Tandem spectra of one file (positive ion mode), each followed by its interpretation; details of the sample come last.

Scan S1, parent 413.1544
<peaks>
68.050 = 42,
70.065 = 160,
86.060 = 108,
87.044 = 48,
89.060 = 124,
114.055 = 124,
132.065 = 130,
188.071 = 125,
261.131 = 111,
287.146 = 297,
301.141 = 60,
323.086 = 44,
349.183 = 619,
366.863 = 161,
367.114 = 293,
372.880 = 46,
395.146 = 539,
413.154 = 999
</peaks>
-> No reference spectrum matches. Formula: undetermined. Mass differences fit C2H6O to 367.114. By mass alone: 132.065 C5H10NO3+, 114.055 C5H8NO2+, 89.060 C4H9O2+, 87.044 C4H7O2+, 86.060 C4H8NO+, 70.065 C4H8N+, 68.050 C4H6N+. Eluted at 66 s.

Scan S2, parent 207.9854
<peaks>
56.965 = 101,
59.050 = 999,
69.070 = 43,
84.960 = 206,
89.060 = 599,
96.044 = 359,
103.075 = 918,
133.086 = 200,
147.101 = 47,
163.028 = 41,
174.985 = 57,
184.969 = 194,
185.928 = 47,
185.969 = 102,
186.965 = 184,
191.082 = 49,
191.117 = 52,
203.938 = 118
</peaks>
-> Likely inorganic or metal-containing ion. A better scan would help confirm this. Eluted at 66 s.

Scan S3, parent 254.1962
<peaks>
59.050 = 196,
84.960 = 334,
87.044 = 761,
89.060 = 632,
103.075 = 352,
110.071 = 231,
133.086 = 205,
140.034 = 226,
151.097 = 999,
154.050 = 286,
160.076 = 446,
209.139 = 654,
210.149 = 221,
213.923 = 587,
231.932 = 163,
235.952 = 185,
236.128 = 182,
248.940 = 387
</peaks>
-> Tentative composition C11H28NO5+. A better scan would help confirm this. Eluted at 67 s.

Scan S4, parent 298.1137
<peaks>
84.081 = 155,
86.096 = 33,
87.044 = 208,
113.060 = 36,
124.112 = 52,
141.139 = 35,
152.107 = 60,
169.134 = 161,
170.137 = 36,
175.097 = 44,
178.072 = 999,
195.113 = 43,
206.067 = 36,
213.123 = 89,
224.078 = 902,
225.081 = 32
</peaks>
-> Tentative composition C11H16N5O5+. Eluted at 67 s.
Peak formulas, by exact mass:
- 84.081 = C5H10N+
- 87.044 = C4H7O2+
- 124.112 = C8H14N+ loss of C3H2N4O5
- 152.107 = C9H14NO+ loss of C2H2N4O4
- 175.097 = C8H15O4+ loss of C3HN5O
- 178.072 = C7H8N5O+ loss of C4H8O4
- 195.113 = C10H15N2O2+ loss of CHN3O3
- 224.078 = C8H10N5O3+ loss of C3H6O2

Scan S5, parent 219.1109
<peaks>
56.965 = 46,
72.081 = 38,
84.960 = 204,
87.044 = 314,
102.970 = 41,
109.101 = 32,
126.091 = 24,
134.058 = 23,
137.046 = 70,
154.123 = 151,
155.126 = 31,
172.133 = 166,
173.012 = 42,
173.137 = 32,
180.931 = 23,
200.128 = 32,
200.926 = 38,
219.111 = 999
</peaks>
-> Tentative composition C10H16N2NaO2+. Another ion of the same compound would help confirm this. Eluted at 69 s.

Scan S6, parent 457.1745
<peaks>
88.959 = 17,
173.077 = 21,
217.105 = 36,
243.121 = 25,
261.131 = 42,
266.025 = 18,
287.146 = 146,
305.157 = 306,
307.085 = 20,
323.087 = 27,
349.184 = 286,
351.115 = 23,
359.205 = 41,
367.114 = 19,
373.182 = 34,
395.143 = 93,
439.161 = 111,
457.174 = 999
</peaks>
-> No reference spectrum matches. Candidate ion formulas, none certain: C16H36NaO9P2+, score 0.57. If right, neutral C16H36O9P2, [M+Na]+. If C16H36NaO9P2+: fragment formulas: 439.161 C16H34NaO8P2+, 307.085 C10H22NaO5P2+, 287.146 C12H24NaO6+, 261.131 C10H22NaO6+, 243.121 C10H20NaO5+, 217.105 C8H18NaO5+. Eluted at 69 s.

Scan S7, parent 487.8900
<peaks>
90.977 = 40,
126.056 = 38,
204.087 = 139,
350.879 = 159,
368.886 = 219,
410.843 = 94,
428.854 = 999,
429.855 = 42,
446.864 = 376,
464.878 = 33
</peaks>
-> Likely inorganic or metal-containing ion. Eluted at 69 s.

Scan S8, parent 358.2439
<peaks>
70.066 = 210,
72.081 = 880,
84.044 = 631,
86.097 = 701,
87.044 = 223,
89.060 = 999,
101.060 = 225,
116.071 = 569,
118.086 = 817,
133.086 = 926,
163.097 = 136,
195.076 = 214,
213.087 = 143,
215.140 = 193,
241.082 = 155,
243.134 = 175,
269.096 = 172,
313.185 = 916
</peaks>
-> Tentative composition C15H36NO8+. A better scan would help confirm this. Eluted at 69 s.
Peak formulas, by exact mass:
- 87.044 = C4H7O2+
- 89.060 = C4H9O2+
- 101.060 = C5H9O2+
- 163.097 = C7H15O4+ loss of C8H21NO4
- 313.185 = C13H29O8+ loss of C2H7N

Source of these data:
Organism or sample type: Homo sapiens
MS platform: Q Exactive
Study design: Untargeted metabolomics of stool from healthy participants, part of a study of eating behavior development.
Clinical group: healthy
Method: C18 RP-UHPLC, Q Exactive, positive mode
Extract: ethanol-water (9:1)
Material: stool
Title: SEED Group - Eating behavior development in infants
